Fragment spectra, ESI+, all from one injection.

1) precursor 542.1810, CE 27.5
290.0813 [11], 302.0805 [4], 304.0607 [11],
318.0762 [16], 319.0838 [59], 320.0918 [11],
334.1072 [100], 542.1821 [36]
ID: Ranked ion formulas (unconfirmed): C31H28NO8+ (score 0.74, explains 100%). Under C31H28NO8+: fragments: 334.1072 C20H16NO4+, 320.0918 C19H14NO4+, 318.0762 C19H12NO4+, 304.0607 C18H10NO4+, 290.0813 C18H12NO3+. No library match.

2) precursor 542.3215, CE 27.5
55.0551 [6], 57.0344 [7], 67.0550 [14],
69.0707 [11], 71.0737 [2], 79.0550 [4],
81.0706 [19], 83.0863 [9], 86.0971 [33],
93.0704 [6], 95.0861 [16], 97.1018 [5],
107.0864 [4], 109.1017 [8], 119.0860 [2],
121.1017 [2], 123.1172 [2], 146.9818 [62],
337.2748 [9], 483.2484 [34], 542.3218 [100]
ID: Likely the lipid LPC 18:2 (C26H50NO7P, [M+Na]+). Confidence 0.85.
Peak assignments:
542.3218 precursor
483.2484 C23H41NaO7P+ (C3H9N lost)
337.2748 C21H37O3+
146.9818 C2H5NaO4P+
109.1017 C8H13+
107.0864 C8H11+
97.1018 C7H13+
95.0861 C7H11+
93.0704 C7H9+
86.0971 C5H12N+
83.0863 C6H11+
81.0706 C6H9+
79.0550 C6H7+
69.0707 C5H9+
67.0550 C5H7+
57.0344 C3H5O+
55.0551 C4H7+

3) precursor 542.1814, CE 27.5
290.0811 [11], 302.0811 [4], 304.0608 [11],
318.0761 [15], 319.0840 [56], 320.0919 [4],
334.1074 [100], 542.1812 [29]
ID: Ranked ion formulas (unconfirmed): C31H28NO8+ (score 0.67, explains 100%). If right, neutral C31H27NO8, [M+H]+. Under C31H28NO8+: assigned ions: 334.1074 C20H16NO4+, 320.0919 C19H14NO4+, 318.0761 C19H12NO4+, 304.0608 C18H10NO4+, 290.0811 C18H12NO3+. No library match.

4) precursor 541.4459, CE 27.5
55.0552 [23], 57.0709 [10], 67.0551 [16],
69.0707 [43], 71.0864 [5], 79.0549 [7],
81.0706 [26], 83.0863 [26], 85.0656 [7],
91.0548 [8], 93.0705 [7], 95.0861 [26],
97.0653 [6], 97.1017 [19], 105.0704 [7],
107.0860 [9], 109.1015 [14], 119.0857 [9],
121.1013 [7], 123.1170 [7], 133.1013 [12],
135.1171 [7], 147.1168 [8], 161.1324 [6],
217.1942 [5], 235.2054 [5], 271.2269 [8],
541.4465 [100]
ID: Fragments with one fitting formula: 161.1324 C12H17+, 147.1168 C11H15+, 135.1171 C10H15+, 133.1013 C10H13+, 123.1170 C9H15+, 121.1013 C9H13+, 119.0857 C9H11+, 109.1015 C8H13+, 107.0860 C8H11+, 105.0704 C8H9+, 97.1017 C7H13+, 97.0653 C6H9O+, 95.0861 C7H11+, 93.0705 C7H9+, 91.0548 C7H7+, 83.0863 C6H11+, 79.0549 C6H7+. Often a marker: 91.0548 (benzyl or tropylium); isomers are possible. No formula scored well. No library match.

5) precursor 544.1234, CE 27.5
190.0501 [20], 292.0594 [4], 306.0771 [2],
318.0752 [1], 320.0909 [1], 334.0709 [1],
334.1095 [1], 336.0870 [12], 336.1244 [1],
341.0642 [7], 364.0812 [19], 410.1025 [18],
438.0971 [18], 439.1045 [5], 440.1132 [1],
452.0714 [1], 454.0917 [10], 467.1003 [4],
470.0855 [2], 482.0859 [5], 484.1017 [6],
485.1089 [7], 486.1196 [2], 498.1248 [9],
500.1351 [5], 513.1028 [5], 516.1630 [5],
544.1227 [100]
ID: Precursor loses CO2 to 500.1351, C2H4O2 to 484.1017. Ranked ion formulas (unconfirmed): C21H26N3O12S+ (score 0.34, explains 86%). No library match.

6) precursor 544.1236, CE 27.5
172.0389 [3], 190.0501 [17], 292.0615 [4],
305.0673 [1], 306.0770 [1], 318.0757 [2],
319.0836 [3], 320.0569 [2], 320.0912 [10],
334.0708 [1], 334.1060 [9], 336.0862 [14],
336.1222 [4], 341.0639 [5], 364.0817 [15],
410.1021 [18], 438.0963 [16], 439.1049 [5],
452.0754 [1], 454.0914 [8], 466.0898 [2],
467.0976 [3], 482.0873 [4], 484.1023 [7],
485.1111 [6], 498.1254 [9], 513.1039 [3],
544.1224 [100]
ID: Precursor loses C2H4O2 to 484.1023. Ranked ion formulas (unconfirmed): C29H22NO10+ (score 0.70, explains 90%). If right, neutral C29H21NO10, [M+H]+. Under C29H22NO10+: fragment formulas: 484.1023 C27H18NO8+, 482.0873 C27H16NO8+, 467.0976 C24H19O10+, 454.0914 C26H16NO7+, 452.0754 C26H14NO7+, 438.0963 C26H16NO6+, 410.1021 C25H16NO5+, 364.0817 C20H14NO6+, 336.0862 C19H14NO5+, 334.0708 C19H12NO5+, 320.0912 C19H14NO4+, 320.0569 C18H10NO5+, 318.0757 C19H12NO4+, 306.0770 C18H12NO4+, 292.0615 C17H10NO4+, 190.0501 C10H8NO3+, 172.0389 C10H6NO2+. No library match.

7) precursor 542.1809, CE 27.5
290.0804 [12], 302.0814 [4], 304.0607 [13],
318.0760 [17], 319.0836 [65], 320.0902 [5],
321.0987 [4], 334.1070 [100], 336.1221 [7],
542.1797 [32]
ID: Ranked ion formulas (unconfirmed): C31H28NO8+ (score 0.73, explains 96%). If right, neutral C31H27NO8, [M+H]+. Under C31H28NO8+: fragments: 336.1221 C20H18NO4+, 334.1070 C20H16NO4+, 318.0760 C19H12NO4+, 304.0607 C18H10NO4+, 302.0814 C19H12NO3+, 290.0804 C18H12NO3+. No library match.

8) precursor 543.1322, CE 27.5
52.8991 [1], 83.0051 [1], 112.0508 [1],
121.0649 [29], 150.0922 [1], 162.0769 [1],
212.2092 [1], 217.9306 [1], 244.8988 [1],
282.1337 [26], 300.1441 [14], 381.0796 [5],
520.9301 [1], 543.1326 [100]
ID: Precursor loses C6H10O5 to 381.0796. Fragments with one fitting formula: 121.0649 C8H9O+. Ranked ion formulas (unconfirmed): C17H28N4O14P+ (score 0.11, explains 80%). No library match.

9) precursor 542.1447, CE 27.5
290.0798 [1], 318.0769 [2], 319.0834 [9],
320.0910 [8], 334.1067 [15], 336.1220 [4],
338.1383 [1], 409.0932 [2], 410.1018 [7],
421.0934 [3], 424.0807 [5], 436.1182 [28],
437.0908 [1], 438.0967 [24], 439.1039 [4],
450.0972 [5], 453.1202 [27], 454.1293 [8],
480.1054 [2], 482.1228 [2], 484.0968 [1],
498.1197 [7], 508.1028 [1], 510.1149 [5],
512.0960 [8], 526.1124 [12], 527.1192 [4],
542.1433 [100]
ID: C30H24NO9+; most likely C30H23NO9 as [M+H]+. No structure assigned. Confidence 0.78.
Peak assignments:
542.1433 precursor
526.1124 C29H20NO9+ (CH4 lost)
512.0960 C28H18NO9+ (C2H6 lost)
508.1028 C29H18NO8+ (CH6O lost)
498.1197 C28H20NO8+ (C2H4O lost)
482.1228 C28H20NO7+ (C2H4O2 lost)
454.1293 C27H20NO6+ (C3H4O3 lost)
453.1202 C24H21O9+ (C6H3N lost)
450.0972 C27H16NO6+ (C3H8O3 lost)
439.1039 C23H19O9+
438.0967 C26H16NO6+
436.1182 C27H18NO5+
424.0807 C25H14NO6+
421.0934 C23H17O8+
410.1018 C25H16NO5+
409.0932 C22H17O8+
336.1220 C20H18NO4+
334.1067 C20H16NO4+
320.0910 C19H14NO4+
319.0834 C19H13NO4+•
318.0769 C19H12NO4+

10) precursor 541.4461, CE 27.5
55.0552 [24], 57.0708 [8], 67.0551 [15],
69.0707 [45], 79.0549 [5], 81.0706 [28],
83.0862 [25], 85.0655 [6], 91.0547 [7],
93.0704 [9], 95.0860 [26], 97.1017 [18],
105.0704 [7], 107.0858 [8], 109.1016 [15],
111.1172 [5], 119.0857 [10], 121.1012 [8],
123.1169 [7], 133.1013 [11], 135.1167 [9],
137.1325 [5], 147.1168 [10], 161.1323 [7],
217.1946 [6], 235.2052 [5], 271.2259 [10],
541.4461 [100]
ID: Fragments with one fitting formula: 161.1323 C12H17+, 147.1168 C11H15+, 137.1325 C10H17+, 135.1167 C10H15+, 133.1013 C10H13+, 123.1169 C9H15+, 121.1012 C9H13+, 119.0857 C9H11+, 111.1172 C8H15+, 109.1016 C8H13+, 107.0858 C8H11+, 105.0704 C8H9+, 97.1017 C7H13+, 95.0860 C7H11+, 93.0704 C7H9+, 91.0547 C7H7+, 85.0655 C5H9O+, 83.0862 C6H11+, 81.0706 C6H9+, 79.0549 C6H7+. Often a marker: 91.0547 (benzyl or tropylium); isomers are possible. No formula scored well. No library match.

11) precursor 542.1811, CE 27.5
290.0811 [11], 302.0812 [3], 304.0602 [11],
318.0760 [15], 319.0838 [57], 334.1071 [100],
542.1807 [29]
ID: Ranked ion formulas (unconfirmed): C31H28NO8+ (score 0.74, explains 100%). If right, neutral C31H27NO8, [M+H]+. Under C31H28NO8+: fragment formulas: 334.1071 C20H16NO4+, 318.0760 C19H12NO4+, 304.0602 C18H10NO4+, 290.0811 C18H12NO3+. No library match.

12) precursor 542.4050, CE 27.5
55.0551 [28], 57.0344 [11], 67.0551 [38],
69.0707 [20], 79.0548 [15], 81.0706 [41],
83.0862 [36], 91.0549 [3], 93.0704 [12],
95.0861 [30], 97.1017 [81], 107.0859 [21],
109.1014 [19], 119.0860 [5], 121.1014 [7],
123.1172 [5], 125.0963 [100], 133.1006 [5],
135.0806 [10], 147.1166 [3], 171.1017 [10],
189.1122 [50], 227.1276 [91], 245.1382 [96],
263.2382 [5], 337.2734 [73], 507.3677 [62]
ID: Best ion formula, uncertain: C30H56NO7+.
Peak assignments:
507.3677 C30H51O6+ (H2O + NH3 lost)
337.2734 C21H37O3+
263.2382 C18H31O+
245.1382 C12H21O5+
227.1276 C12H19O4+
189.1122 C9H17O4+
171.1017 C9H15O3+
135.0806 C9H11O+
133.1006 C10H13+
125.0963 C8H13O+
123.1172 C9H15+
121.1014 C9H13+
119.0860 C9H11+
109.1014 C8H13+
107.0859 C8H11+
97.1017 C7H13+
95.0861 C7H11+
93.0704 C7H9+
83.0862 C6H11+
81.0706 C6H9+
79.0548 C6H7+
69.0707 C5H9+
67.0551 C5H7+
57.0344 C3H5O+
55.0551 C4H7+

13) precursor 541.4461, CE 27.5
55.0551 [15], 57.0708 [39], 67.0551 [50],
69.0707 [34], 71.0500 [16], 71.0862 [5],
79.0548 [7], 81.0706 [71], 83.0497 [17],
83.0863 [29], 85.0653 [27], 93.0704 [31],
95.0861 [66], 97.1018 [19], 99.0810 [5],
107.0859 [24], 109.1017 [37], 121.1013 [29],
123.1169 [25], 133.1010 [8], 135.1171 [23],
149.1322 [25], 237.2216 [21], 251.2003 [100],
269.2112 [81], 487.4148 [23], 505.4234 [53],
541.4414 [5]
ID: C32H61O6+; most likely C32H60O6 as [M+H]+. No structure assigned. Confidence 0.85.
Peak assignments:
541.4414 precursor
505.4234 C32H57O4+ (2 H2O lost)
487.4148 C32H55O3+ (3 H2O lost)
269.2112 C16H29O3+
251.2003 C16H27O2+
237.2216 C16H29O+
149.1322 C11H17+
135.1171 C10H15+
133.1010 C10H13+
123.1169 C9H15+
121.1013 C9H13+
109.1017 C8H13+
107.0859 C8H11+
99.0810 C6H11O+
97.1018 C7H13+
95.0861 C7H11+
93.0704 C7H9+
85.0653 C5H9O+
83.0863 C6H11+
83.0497 C5H7O+
81.0706 C6H9+
79.0548 C6H7+
71.0862 C5H11+
71.0500 C4H7O+
69.0707 C5H9+
67.0551 C5H7+
57.0708 C4H9+
55.0551 C4H7+

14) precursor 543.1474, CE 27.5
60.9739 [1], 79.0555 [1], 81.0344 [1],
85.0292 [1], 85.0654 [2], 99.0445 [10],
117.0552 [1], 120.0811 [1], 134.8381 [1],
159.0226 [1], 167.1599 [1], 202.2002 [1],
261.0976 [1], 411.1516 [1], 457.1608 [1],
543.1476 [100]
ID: Fragments with one fitting formula: 120.0811 C8H10N+, 117.0552 C5H9O3+, 99.0445 C5H7O2+, 85.0654 C5H9O+. No formula scored well. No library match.

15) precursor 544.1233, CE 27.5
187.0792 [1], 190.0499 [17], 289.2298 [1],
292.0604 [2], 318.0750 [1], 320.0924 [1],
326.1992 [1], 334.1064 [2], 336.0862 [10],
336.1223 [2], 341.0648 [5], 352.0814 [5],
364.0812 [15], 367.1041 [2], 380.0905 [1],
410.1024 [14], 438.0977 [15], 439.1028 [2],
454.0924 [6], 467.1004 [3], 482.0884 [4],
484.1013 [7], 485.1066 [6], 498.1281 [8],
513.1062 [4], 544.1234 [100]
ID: Precursor loses C2H4O2 to 484.1013. Ranked ion formulas (unconfirmed): C29H22NO10+ (score 0.67, explains 89%). Under C29H22NO10+: assigned ions: 484.1013 C27H18NO8+, 482.0884 C27H16NO8+, 454.0924 C26H16NO7+, 438.0977 C26H16NO6+, 410.1024 C25H16NO5+, 380.0905 C24H14NO4+, 364.0812 C20H14NO6+, 352.0814 C19H14NO6+, 341.0648 C18H13O7+, 336.0862 C19H14NO5+, 334.1064 C20H16NO4+, 320.0924 C19H14NO4+, 318.0750 C19H12NO4+, 292.0604 C17H10NO4+, 190.0499 C10H8NO3+. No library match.

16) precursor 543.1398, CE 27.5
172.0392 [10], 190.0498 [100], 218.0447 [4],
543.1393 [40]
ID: Ranked ion formulas (unconfirmed): C29H23N2O9+ (score 0.31, explains 100%). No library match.

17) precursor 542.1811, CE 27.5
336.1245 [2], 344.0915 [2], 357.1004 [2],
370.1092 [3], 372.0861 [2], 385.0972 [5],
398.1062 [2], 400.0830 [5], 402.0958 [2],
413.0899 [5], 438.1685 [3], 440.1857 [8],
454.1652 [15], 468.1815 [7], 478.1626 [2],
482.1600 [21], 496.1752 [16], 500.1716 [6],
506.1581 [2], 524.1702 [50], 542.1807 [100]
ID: Best ion formula, uncertain: C31H28NO8+. Confidence 0.58.
Peak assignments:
542.1807 precursor
524.1702 C31H26NO7+ (H2O lost)
500.1716 C29H26NO7+ (C2H2O lost)
496.1752 C30H26NO6+ (CH2O2 lost)
482.1600 C29H24NO6+ (C2H4O2 lost)
468.1815 C29H26NO5+ (C2H2O3 lost)
454.1652 C28H24NO5+ (C3H4O3 lost)
440.1857 C28H26NO4+
438.1685 C28H24NO4+
413.0899 C24H15NO6+•
400.0830 C23H14NO6+
372.0861 C22H14NO5+
370.1092 C23H16NO4+
344.0915 C21H14NO4+

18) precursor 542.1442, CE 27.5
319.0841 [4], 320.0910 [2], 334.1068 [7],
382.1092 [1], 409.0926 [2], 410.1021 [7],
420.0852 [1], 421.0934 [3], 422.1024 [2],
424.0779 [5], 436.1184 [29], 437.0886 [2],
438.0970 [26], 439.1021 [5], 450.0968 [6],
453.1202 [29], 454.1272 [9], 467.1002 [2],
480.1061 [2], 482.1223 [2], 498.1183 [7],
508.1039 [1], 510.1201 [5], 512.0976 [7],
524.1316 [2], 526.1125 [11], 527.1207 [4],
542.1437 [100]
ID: C30H24NO9+; most likely C30H23NO9 as [M+H]+. No structure assigned. Confidence 0.78.
Peak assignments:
542.1437 precursor
527.1207 C29H21NO9+•
526.1125 C29H20NO9+ (CH4 lost)
512.0976 C28H18NO9+ (C2H6 lost)
510.1201 C29H20NO8+ (CH4O lost)
498.1183 C28H20NO8+ (C2H4O lost)
482.1223 C28H20NO7+ (C2H4O2 lost)
454.1272 C27H20NO6+ (C3H4O3 lost)
450.0968 C27H16NO6+ (C3H8O3 lost)
438.0970 C26H16NO6+
437.0886 C23H17O9+
436.1184 C27H18NO5+
424.0779 C22H16O9+•
422.1024 C26H16NO5+
421.0934 C23H17O8+
410.1021 C25H16NO5+
409.0926 C22H17O8+
334.1068 C20H16NO4+
320.0910 C19H14NO4+
319.0841 C19H13NO4+•

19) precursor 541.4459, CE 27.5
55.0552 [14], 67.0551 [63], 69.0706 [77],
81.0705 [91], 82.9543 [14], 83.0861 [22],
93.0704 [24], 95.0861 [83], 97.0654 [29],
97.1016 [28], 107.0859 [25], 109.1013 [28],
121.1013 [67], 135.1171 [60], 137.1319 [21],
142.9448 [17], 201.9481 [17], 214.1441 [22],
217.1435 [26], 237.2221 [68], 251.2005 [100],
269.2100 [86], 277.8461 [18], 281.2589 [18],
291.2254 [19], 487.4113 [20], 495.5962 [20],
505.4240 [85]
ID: C32H61O6+; most likely C32H60O6 as [M+H]+. No structure assigned. Confidence 0.82.
Peak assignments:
505.4240 C32H57O4+ (2 H2O lost)
251.2005 C16H27O2+
237.2221 C16H29O+
217.1435 C11H21O4+
137.1319 C10H17+
135.1171 C10H15+
121.1013 C9H13+
109.1013 C8H13+
107.0859 C8H11+
97.1016 C7H13+
97.0654 C6H9O+
95.0861 C7H11+
93.0704 C7H9+
83.0861 C6H11+
81.0705 C6H9+
69.0706 C5H9+
67.0551 C5H7+
55.0552 C4H7+

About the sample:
Organism listed for the study: Coptis chinensis
MS platform: Q Exactive
Dataset: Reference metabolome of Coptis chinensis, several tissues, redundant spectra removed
